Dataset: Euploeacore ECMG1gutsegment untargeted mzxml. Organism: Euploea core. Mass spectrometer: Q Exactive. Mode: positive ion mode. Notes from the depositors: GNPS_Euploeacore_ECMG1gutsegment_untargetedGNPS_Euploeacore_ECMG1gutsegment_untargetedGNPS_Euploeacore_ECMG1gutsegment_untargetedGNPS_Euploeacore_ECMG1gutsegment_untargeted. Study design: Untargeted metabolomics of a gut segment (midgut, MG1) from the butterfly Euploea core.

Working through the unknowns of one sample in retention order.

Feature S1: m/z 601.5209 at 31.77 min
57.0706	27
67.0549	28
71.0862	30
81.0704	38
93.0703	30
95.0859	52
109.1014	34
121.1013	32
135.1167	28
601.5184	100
Likely formula C39H70O5 ([M+H-H2O]+, ion C39H69O4+). Likely class: Glycerolipids. Confidence 0.89.
Fragment ions: 57.0706 = C4H9+; 67.0549 = C5H7+; 71.0862 = C5H11+; 81.0704 = C6H9+; 93.0703 = C7H9+; 95.0859 = C7H11+; 109.1014 = C8H13+; 121.1013 = C9H13+; 135.1167 = C10H15+; 601.5184 = precursor

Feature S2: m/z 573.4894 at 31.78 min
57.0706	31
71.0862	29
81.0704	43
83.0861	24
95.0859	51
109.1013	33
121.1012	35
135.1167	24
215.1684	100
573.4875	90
Tentative composition C37H65O4+. Confidence 0.83.
Fragment ions: 57.0706 = C4H9+; 71.0862 = C5H11+; 81.0704 = C6H9+; 83.0861 = C6H11+; 95.0859 = C7H11+; 109.1013 = C8H13+; 121.1012 = C9H13+; 135.1167 = C10H15+; 573.4875 = precursor

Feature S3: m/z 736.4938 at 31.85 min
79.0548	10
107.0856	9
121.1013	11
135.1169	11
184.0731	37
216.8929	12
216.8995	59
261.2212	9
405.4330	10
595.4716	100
Composition C41H71NO8P+; not identified further.
